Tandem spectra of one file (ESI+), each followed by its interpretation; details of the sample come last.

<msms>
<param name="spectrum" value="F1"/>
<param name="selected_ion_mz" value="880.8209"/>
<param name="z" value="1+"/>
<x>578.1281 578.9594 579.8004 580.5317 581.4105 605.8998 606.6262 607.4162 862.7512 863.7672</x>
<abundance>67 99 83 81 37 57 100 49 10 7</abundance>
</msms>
Ion formula probably C55H108NO6+. The selected precursor is its M+2 isotope peak. Retention 28.5 min.

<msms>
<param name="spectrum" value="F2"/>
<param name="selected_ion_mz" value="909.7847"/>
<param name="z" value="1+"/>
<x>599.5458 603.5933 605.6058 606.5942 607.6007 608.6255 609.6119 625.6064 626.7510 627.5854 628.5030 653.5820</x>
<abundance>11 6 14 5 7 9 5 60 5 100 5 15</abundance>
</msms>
Composition C57H106NaO6+; not identified further. This scan alone may not settle the call. Retention 28.5 min.

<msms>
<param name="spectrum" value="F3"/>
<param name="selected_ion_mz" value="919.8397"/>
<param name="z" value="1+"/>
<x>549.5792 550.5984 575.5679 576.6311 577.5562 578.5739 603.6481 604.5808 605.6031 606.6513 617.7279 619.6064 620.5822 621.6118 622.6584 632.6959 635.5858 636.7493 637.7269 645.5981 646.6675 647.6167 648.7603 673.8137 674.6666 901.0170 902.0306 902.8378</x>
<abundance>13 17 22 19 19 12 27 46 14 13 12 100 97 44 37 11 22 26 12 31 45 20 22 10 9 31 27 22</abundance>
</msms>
Ion formula probably C57H111N2O6+. Another ion of the same compound would help confirm this. Retention 28.6 min.

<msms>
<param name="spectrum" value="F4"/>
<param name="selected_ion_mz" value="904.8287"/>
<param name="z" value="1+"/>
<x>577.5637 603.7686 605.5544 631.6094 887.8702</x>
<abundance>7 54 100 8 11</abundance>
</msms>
Ion formula probably C57H110NO6+. Retention 28.6 min.

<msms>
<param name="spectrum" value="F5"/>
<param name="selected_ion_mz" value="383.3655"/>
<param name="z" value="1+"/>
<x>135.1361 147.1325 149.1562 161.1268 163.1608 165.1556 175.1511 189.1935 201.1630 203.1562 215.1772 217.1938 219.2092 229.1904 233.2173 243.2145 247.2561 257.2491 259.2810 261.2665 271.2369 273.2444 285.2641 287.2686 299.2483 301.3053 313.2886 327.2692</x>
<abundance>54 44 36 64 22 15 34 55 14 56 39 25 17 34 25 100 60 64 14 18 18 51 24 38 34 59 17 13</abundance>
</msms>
Composition C28H47+; not identified further. This scan alone may not settle the call. Some main peaks are unassigned, so the spectrum may be mixed. Retention 28.6 min.

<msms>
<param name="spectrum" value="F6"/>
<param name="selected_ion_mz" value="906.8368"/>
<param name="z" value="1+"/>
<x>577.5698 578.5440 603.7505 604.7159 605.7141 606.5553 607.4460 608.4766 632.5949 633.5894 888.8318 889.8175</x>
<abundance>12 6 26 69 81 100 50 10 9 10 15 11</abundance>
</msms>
Ion formula probably C57H110NO6+. The selected precursor is its M+2 isotope peak. Retention 28.6 min.

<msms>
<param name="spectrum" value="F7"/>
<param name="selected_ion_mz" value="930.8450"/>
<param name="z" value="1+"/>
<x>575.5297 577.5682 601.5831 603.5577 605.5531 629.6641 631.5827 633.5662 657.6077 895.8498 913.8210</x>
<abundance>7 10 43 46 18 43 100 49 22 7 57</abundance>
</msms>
Ion formula probably C59H112NO6+. Retention 28.6 min.

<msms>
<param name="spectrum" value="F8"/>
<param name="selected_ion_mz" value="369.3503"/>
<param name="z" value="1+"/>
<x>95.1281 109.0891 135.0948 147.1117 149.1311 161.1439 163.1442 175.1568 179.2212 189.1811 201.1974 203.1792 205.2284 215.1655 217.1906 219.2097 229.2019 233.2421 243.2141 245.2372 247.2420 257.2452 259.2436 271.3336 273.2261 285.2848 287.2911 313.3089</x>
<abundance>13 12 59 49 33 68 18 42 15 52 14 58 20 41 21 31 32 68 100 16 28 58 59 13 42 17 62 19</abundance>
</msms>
Ion formula probably C27H45+. This scan alone may not settle the call. Some main peaks are unassigned, so the spectrum may be mixed. Retention 28.6 min.

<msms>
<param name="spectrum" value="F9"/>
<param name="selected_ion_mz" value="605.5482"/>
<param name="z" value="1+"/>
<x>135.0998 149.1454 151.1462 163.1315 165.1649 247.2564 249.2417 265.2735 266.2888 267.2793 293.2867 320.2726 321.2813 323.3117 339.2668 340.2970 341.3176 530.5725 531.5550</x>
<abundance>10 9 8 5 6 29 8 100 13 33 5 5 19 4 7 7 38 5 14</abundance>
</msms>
Composition C39H73O4+; not identified further. This scan alone may not settle the call. Retention 28.7 min.

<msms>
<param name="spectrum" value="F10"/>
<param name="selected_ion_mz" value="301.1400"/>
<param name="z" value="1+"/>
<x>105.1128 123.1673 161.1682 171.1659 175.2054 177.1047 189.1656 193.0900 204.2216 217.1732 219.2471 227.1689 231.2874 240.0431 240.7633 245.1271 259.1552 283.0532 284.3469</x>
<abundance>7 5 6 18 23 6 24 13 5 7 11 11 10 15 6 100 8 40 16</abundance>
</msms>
Ion formula probably C16H22NaO4+. This scan alone may not settle the call. Retention 28.7 min.

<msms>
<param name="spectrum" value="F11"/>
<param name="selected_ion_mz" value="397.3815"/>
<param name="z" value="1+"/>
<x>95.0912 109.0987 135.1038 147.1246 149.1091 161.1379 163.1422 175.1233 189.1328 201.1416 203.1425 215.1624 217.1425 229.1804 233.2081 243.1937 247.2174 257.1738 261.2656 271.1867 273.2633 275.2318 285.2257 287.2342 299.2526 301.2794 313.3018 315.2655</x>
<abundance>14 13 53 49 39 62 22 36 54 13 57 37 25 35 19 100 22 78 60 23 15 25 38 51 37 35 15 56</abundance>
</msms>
Ion formula probably C29H49+. This scan alone may not settle the call. Some main peaks are unassigned, so the spectrum may be mixed. Retention 28.8 min.

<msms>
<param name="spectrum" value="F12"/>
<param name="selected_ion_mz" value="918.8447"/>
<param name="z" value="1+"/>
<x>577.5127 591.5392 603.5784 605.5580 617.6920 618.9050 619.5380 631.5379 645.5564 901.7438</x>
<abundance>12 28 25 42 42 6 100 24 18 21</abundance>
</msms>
Composition C58H112NO6+; not identified further. Some main peaks are unassigned, so the spectrum may be mixed. Retention 28.8 min.

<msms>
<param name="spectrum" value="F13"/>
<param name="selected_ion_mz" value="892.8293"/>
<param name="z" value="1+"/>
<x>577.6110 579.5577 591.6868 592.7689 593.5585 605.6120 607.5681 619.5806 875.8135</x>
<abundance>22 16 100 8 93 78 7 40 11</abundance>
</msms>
Ion formula probably C56H110NO6+. Retention 28.9 min.

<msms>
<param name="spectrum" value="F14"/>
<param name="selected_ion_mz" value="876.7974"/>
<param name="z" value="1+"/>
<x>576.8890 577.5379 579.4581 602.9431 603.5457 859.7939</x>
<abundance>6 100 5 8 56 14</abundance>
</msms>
Composition C55H106NO6+; not identified further. This scan alone may not settle the call. Retention 28.9 min.

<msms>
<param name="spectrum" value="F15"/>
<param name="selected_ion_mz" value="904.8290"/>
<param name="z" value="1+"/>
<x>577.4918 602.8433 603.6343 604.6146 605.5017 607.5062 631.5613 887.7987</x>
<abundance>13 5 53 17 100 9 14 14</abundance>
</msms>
Composition C57H110NO6+; not identified further. This scan alone may not settle the call. Retention 28.9 min.
Annotated peaks: 605.5017 C37H67NO5+•

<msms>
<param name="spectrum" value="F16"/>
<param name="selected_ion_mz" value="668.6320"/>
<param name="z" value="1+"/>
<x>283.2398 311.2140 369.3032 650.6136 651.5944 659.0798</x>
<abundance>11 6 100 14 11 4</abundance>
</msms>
Ion formula probably C45H82NO2+. Retention 29.0 min.
Annotated peaks: 369.3032 C25H39NO+•

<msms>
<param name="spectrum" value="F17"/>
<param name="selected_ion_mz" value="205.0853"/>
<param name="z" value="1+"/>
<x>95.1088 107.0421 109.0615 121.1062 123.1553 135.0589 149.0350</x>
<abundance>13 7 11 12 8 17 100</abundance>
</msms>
Ion formula probably C12H13O3+. This scan alone may not settle the call. Some main peaks are unassigned, so the spectrum may be mixed. Retention 29.0 min.

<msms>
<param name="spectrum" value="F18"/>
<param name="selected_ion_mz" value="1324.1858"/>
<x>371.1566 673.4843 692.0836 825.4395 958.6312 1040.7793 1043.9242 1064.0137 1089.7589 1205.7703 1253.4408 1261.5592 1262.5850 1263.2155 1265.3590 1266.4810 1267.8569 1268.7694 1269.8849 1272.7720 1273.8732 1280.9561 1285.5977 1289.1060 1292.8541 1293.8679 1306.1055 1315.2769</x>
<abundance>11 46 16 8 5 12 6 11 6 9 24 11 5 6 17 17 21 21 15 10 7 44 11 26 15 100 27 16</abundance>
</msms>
Composition C90H156NaO4+; not identified further. Another ion of the same compound would help confirm this. Retention 29.0 min.

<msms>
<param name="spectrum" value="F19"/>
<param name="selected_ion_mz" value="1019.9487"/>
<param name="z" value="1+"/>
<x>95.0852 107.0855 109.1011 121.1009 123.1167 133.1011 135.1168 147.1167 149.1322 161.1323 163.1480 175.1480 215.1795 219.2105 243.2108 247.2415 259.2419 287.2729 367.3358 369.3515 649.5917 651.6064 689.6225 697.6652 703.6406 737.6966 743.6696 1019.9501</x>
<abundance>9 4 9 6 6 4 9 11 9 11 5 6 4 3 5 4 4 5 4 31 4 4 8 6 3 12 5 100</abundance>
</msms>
C72H123O2+; most likely C72H122O2 as [M+H]+. No structure assigned. This scan alone may not settle the call. Retention 29.1 min.
Annotated peaks: 1019.9501 C72H123O2+ (precursor) | 743.6696 C52H87O2+ | 737.6966 C54H89+ | 703.6406 C49H83O2+ | 697.6652 C51H85+ | 689.6225 C48H81O2+ | 651.6064 C45H79O2+ | 649.5917 C45H77O2+ | 369.3515 C27H45+ | 367.3358 C27H43+ | 287.2729 C21H35+ | 259.2419 C19H31+ | 247.2415 C18H31+ | 243.2108 C18H27+ | 219.2105 C16H27+ | 215.1795 C16H23+ | 175.1480 C13H19+ | 163.1480 C12H19+ | 161.1323 C12H17+ | 149.1322 C11H17+ | 147.1167 C11H15+ | 135.1168 C10H15+ | 133.1011 C10H13+ | 123.1167 C9H15+ | 121.1009 C9H13+ | 109.1011 C8H13+ | 107.0855 C8H11+ | 95.0852 C7H11+
Candidates for C72H122O2 [M+H]+, with the chance of each: CC(C)CCCC(C)C1CCC2C3CC=C4CC(CCCCCCCCC=CCCCCCCCC(=O)OC5CCC6(C)C(=CCC7C6CCC6(C)C(C(C)CCCC(C)C)CCC76)C5)CCC4(C)C3CCC12C 0.25 | something else 0.75

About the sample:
Species: Homo sapiens
Sample: method: LC-MS positive mode, Orbitrap Velos, CSH column; extract: modified Folch chloroform/methanol; material: plasma
Project: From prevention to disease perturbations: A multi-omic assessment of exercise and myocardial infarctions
